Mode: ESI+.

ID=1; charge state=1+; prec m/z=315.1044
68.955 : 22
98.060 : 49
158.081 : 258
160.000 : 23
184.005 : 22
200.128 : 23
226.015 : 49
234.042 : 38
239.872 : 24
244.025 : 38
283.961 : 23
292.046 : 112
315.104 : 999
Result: Best ion formula, uncertain: C12H20NaO8+. This ion alone may not settle the call. It comes off at 36 s.

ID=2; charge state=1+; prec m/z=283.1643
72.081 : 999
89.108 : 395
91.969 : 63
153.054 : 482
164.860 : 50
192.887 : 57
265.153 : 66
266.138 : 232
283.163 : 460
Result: Mass differences fit NH3 to 266.138. Low-mass fragments fit 89.108 C4H13N2+, 72.081 C4H10N+. It comes off at 40 s.

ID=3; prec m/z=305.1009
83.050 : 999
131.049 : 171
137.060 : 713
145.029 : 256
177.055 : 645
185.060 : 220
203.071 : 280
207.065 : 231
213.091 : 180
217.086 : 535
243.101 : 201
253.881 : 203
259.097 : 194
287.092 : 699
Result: Tentative formulas, best first: C16H17O6+ 0.90. Top candidate: [M+H]+ of C16H16O6. Under C16H17O6+: peaks explained: 287.092 C16H15O5+, 259.097 C15H15O4+, 243.101 C15H15O3+, 217.086 C13H13O3+, 213.091 C14H13O2+, 207.065 C11H11O4+, 203.071 C12H11O3+, 185.060 C12H9O2+, 177.055 C10H9O3+, 145.029 C9H5O2+, 137.060 C8H9O2+, 131.049 C9H7O+, 83.050 C5H7O+. Mass differences fit H2O to 287.092, CH2O2 to 259.097. It comes off at 77 s.

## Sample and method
Species: Solanum tuberosum
Mass spectrometer: Orbitrap
Study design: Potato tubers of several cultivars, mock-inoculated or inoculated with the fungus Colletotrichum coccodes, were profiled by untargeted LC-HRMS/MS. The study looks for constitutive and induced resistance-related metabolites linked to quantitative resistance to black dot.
Material: tuber skin (periderm)
Extract: methanol with 1% acetic acid
Keywords: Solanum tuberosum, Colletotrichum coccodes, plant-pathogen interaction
